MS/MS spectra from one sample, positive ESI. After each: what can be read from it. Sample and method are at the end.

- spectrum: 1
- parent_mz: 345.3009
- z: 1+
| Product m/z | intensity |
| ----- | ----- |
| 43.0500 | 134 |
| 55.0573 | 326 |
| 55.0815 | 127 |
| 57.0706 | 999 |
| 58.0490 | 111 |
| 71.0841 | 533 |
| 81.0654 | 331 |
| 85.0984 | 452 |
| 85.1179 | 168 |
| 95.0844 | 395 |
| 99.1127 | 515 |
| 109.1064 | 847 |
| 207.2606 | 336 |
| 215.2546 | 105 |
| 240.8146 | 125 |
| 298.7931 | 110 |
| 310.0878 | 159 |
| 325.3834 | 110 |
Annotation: Probably MG 17:0, C20H40O4, as [M+H]+. Much of the strong signal is not assigned to this ion. RT = 3.1 min

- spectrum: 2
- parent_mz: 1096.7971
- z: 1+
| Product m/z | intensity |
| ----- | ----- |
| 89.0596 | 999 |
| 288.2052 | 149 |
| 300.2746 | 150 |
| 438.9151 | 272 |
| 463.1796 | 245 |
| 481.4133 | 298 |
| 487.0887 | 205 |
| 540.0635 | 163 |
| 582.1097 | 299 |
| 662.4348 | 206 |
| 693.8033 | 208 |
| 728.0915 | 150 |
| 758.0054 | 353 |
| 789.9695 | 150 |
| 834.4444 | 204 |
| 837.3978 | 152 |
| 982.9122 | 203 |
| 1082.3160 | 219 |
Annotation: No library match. No formula scored well. Fragments with one fitting formula: 89.0596 C4H9O2+. Commonly read as 89.0596 (polyethylene glycol unit), though other structures fit. RT = 3.2 min

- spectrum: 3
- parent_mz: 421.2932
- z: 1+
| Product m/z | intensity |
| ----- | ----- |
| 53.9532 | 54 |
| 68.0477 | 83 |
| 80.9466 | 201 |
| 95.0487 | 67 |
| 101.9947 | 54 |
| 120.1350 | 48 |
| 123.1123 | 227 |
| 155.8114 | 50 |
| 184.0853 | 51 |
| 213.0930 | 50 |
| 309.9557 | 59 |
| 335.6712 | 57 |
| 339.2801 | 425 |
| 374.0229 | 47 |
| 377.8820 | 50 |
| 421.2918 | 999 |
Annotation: Composition C23H42NaO5+; not identified further. Another ion of the same compound would help confirm this. RT = 3.2 min

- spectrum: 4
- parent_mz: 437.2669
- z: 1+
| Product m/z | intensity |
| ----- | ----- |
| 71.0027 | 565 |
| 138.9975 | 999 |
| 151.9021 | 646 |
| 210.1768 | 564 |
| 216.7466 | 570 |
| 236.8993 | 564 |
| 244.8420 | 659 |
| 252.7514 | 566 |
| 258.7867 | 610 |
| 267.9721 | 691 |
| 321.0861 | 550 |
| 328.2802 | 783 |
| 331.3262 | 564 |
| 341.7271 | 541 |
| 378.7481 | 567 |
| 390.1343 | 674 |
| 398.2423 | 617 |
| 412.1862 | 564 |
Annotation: Composition C23H42KO5+; not identified further. Another ion of the same compound would help confirm this. Much of the strong signal is not assigned to this ion. RT = 3.2 min

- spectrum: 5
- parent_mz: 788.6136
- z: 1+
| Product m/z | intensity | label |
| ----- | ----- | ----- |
| 45.0345 | 337 | C2H5O+ |
| 83.0836 | 104 |  |
| 85.0987 | 169 |  |
| 89.0588 | 999 | C4H9O2+ |
| 133.0856 | 812 | C6H13O3+ |
| 153.1541 | 181 |  |
| 169.1942 | 203 | C12H25+ |
| 175.1091 | 89 |  |
| 177.1087 | 336 |  |
| 265.1715 | 153 |  |
| 324.3175 | 87 |  |
| 397.2482 | 87 |  |
| 401.3571 | 122 |  |
| 441.2645 | 111 |  |
| 485.2790 | 104 |  |
| 745.3452 | 103 |  |
| 771.5790 | 404 | C40H83O13+ (NH3 lost) |
| 788.6111 | 961 | precursor |
Annotation: C40H86NO13+; most likely C40H82O13 as [M+NH4]+. No structure assigned. RT = 3.2 min.
Candidates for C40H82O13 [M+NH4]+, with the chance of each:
0.39 CCCCCCCCCCCCCCCCOCCOCCOCCOCCOCCOCCOCCOCCOCCOCCOCCOCCO
0.61 none of these

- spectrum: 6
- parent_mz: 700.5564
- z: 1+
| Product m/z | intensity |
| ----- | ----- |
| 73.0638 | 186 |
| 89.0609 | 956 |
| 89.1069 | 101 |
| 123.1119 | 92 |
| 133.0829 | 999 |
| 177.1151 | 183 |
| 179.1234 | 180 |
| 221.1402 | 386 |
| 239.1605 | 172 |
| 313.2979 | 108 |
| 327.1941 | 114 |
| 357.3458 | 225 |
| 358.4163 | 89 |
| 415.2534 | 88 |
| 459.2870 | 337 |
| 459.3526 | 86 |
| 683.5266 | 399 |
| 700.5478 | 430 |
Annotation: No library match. No formula scored well. Neutral losses: NH3 to 683.5266. Fragments with one fitting formula: 89.1069 C4H13N2+. RT = 3.3 min

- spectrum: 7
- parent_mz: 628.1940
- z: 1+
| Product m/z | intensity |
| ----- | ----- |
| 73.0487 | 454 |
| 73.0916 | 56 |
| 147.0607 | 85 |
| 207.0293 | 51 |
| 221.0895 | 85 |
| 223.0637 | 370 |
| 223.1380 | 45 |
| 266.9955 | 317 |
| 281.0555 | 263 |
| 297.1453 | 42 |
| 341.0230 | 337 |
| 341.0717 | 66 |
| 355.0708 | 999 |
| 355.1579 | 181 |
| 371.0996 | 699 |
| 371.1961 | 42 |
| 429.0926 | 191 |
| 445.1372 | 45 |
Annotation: Likely siloxane background ion. A better scan would help confirm this. RT = 3.3 min

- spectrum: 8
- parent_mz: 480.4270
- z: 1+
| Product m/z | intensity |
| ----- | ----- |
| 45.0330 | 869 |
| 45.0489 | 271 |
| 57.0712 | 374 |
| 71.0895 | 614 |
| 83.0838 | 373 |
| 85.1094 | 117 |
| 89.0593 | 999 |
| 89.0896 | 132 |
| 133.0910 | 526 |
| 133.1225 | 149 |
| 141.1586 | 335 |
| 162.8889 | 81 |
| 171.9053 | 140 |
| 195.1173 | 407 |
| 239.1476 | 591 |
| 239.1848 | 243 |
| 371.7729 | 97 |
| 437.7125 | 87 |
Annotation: C26H58NO6+; most likely C26H54O6 as [M+NH4]+. No structure assigned. RT = 3.4 min

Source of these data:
Source: Arabidopsis thaliana
Study design: Arabidopsis lines carrying introduced genes (lines 111 and 133) are compared with wild-type control plants by untargeted metabolomics and lipidomics.
Method: Q-TOF positive MS/MS
Genotype: transgenic line 111 (introduced gene)
Title: Metabolomics Workbench ST000320 - GNPS - Single treatment gene impact on Arabidopsis metabolites
MassIVE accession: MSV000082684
